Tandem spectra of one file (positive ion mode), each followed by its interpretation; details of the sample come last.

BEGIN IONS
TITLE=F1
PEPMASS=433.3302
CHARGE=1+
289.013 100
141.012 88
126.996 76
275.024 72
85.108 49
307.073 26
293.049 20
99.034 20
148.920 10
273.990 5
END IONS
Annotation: Ion formula probably C27H45O4+. A better scan would help confirm this. Some main peaks are unassigned, so the spectrum may be mixed. RT 14.4 min.

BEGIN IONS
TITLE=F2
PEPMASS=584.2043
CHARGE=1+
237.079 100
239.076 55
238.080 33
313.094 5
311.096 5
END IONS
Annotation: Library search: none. Tentative formulas, best first: C29H34N3O8S+, score 0.10. RT 14.4 min.

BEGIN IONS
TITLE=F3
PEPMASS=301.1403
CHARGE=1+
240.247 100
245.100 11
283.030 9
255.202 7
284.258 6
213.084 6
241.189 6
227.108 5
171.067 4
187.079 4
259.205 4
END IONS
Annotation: Ion formula probably C16H22NaO4+. A better scan would help confirm this. RT 14.5 min.

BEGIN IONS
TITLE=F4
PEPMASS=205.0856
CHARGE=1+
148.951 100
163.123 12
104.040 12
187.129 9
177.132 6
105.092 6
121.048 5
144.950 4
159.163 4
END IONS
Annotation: Ion formula C12H13O3+; adduct and structure open. A better scan would help confirm this. Some main peaks are unassigned, so the spectrum may be mixed. RT 14.5 min.

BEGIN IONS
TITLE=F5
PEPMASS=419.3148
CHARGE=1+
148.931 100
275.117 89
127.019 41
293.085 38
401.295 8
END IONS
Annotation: Ion formula C26H43O4+; adduct and structure open. A better scan would help confirm this. Some main peaks are unassigned, so the spectrum may be mixed. RT 14.5 min.

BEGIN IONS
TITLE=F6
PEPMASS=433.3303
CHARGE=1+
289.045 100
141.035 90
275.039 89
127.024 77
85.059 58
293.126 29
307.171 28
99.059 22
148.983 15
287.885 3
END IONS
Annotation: Ion formula probably C27H45O4+. A better scan would help confirm this. Some main peaks are unassigned, so the spectrum may be mixed. RT 14.5 min.

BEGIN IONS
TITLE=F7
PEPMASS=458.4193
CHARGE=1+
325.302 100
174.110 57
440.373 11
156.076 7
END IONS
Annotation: Ion formula probably C27H56NO4+. Some main peaks are unassigned, so the spectrum may be mixed. RT 14.6 min.

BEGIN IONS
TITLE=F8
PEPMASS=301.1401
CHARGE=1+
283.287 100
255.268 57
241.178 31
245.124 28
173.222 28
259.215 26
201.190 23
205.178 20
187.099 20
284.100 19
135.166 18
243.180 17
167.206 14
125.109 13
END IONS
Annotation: Ion formula probably C16H22NaO4+. A better scan would help confirm this. RT 14.6 min.

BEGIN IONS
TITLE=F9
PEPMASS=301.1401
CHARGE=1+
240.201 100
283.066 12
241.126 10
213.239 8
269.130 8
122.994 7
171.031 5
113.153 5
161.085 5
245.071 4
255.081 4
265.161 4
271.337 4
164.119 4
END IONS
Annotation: Ion formula C16H22NaO4+; adduct and structure open. Another ion of the same compound would help confirm this. RT 14.8 min.

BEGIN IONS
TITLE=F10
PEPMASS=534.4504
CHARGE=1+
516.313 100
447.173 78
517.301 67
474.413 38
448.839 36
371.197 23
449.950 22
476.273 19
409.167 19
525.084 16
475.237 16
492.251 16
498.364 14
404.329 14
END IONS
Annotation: Ion formula probably C33H60NO4+. A better scan would help confirm this. Some main peaks are unassigned, so the spectrum may be mixed. RT 14.8 min.

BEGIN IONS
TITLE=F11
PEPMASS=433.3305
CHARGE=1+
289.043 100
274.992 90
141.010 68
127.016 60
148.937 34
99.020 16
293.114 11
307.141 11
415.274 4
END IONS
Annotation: Ion formula probably C27H45O4+. A better scan would help confirm this. Some main peaks are unassigned, so the spectrum may be mixed. RT 14.9 min.

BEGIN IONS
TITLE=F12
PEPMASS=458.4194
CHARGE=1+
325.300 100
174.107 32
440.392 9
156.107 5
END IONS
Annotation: Ion formula probably C27H56NO4+. A better scan would help confirm this. RT 14.9 min.

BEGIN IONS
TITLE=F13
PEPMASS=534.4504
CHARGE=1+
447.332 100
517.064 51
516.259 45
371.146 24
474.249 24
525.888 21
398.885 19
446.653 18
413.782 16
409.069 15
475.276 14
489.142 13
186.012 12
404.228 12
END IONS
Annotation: Ion formula probably C33H60NO4+. Some main peaks are unassigned, so the spectrum may be mixed. RT 15.0 min.

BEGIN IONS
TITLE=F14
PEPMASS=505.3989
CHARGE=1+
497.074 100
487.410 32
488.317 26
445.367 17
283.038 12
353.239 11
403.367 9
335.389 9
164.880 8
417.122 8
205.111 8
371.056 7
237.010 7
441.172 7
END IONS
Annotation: Ion formula probably C30H53N2O4+. A better scan would help confirm this. Some main peaks are unassigned, so the spectrum may be mixed. RT 15.1 min.

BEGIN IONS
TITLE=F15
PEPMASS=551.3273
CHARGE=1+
439.203 100 C26H32O4P+ (C8H16 lost)
383.141 26 C22H24O4P+ (C12H24 lost)
495.266 18 C30H40O4P+ (C4H8 lost)
END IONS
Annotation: Tentatively bis(2,4-ditert-butylphenyl) phenyl phosphate, CC(C)(C)c1ccc(OP(=O)(Oc2ccccc2)Oc2ccc(C(C)(C)C)cc2C(C)(C)C)c(C(C)(C)C)c1 (C34H47O4P, [M+H]+). Estimated probability 0.55. RT 15.2 min.
Possible structures for C34H47O4P [M+H]+ (probability): bis(2,4-ditert-butylphenyl) phenyl phosphate, CC(C)(C)c1ccc(OP(=O)(Oc2ccccc2)Oc2ccc(C(C)(C)C)cc2C(C)(C)C)c(C(C)(C)C)c1: 55%; not listed: 45%

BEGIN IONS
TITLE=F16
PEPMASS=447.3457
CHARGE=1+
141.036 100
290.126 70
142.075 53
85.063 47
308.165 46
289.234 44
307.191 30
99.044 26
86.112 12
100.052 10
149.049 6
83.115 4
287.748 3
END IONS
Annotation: Ion formula probably C28H47O4+. A better scan would help confirm this. Some main peaks are unassigned, so the spectrum may be mixed. RT 15.2 min.

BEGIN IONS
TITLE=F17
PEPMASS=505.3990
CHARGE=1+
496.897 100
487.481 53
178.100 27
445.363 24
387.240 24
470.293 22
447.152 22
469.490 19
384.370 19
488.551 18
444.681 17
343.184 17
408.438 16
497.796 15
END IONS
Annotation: Ion formula probably C30H53N2O4+. A better scan would help confirm this. Some main peaks are unassigned, so the spectrum may be mixed. RT 15.2 min.

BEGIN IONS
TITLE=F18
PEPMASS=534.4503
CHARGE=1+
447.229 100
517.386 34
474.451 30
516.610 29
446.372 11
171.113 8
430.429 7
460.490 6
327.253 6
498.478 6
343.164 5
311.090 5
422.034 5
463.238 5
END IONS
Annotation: Ion formula probably C33H60NO4+. A better scan would help confirm this. Some main peaks are unassigned, so the spectrum may be mixed. RT 15.3 min.

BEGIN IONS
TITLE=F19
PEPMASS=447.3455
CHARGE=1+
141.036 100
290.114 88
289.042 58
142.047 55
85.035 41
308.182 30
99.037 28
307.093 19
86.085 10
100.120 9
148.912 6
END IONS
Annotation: Ion formula probably C28H47O4+. A better scan would help confirm this. Some main peaks are unassigned, so the spectrum may be mixed. RT 15.4 min.

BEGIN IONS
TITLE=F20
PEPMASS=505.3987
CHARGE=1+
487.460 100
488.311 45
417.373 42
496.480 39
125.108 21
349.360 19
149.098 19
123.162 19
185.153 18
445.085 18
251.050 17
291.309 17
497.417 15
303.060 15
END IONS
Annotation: Ion formula probably C30H53N2O4+. A better scan would help confirm this. Some main peaks are unassigned, so the spectrum may be mixed. RT 15.4 min.

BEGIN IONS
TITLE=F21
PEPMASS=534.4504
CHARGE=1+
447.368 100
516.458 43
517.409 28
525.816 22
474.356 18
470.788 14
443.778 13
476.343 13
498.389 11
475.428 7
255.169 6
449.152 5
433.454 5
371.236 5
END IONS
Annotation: Ion formula probably C33H60NO4+. A better scan would help confirm this. RT 15.4 min.

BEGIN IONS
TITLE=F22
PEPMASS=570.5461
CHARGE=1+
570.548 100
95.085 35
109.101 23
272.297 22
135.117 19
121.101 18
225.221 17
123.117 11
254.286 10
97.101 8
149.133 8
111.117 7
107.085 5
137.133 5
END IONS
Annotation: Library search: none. No confident formula. Fragments with one fitting formula: 149.133 C11H17+, 137.133 C10H17+, 135.117 C10H15+, 123.117 C9H15+, 121.101 C9H13+, 111.117 C8H15+, 109.101 C8H13+, 107.085 C8H11+, 97.101 C7H13+, 95.085 C7H11+. RT 15.4 min.

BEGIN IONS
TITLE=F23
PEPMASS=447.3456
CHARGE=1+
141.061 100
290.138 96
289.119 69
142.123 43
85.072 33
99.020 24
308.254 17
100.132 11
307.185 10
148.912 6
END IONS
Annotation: Ion formula probably C28H47O4+. A better scan would help confirm this. Some main peaks are unassigned, so the spectrum may be mixed. RT 15.5 min.

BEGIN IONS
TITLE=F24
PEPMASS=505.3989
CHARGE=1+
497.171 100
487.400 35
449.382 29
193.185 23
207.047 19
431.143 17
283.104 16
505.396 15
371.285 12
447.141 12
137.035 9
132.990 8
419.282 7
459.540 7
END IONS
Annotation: Ion formula probably C30H53N2O4+. A better scan would help confirm this. Some main peaks are unassigned, so the spectrum may be mixed. RT 15.5 min.

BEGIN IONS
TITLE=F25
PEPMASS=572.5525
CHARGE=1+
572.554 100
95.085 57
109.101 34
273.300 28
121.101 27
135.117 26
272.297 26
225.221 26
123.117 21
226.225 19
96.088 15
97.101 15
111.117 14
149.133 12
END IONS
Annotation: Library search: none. No confident formula. Fragments with one fitting formula: 149.133 C11H17+, 135.117 C10H15+, 123.117 C9H15+, 121.101 C9H13+, 111.117 C8H15+, 109.101 C8H13+, 97.101 C7H13+, 95.085 C7H11+. RT 15.5 min.

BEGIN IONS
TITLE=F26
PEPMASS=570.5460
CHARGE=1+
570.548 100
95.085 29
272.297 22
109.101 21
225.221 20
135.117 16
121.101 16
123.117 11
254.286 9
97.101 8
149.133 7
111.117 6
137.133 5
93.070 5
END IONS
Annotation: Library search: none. No confident formula. Fragments with one fitting formula: 149.133 C11H17+, 137.133 C10H17+, 135.117 C10H15+, 123.117 C9H15+, 121.101 C9H13+, 111.117 C8H15+, 109.101 C8H13+, 97.101 C7H13+, 95.085 C7H11+, 93.070 C7H9+. RT 15.5 min.

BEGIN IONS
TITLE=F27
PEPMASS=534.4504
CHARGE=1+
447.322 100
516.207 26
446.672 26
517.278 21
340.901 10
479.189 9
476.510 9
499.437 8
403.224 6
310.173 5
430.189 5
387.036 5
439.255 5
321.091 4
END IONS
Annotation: Ion formula probably C33H60NO4+. A better scan would help confirm this. Some main peaks are unassigned, so the spectrum may be mixed. RT 15.6 min.

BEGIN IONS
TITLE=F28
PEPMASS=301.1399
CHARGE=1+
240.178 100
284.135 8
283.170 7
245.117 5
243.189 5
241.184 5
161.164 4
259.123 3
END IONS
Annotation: Ion formula C16H22NaO4+; adduct and structure open. Another ion of the same compound would help confirm this. RT 15.7 min.

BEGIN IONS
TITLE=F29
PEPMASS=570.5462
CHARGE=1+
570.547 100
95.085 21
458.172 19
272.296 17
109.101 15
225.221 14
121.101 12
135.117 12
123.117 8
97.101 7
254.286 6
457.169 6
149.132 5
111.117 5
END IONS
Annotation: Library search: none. No confident formula. Fragments with one fitting formula: 149.132 C11H17+, 135.117 C10H15+, 123.117 C9H15+, 121.101 C9H13+, 111.117 C8H15+, 109.101 C8H13+, 97.101 C7H13+, 95.085 C7H11+. RT 15.7 min.

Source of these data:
Organism or sample type: Homo sapiens
Acquired on: LTQ Velos ETD
This injection: method: lipidomics LC-MS/MS positive mode; material: cerebrospinal fluid; clinical group: undiagnosed disease patient or family member
Data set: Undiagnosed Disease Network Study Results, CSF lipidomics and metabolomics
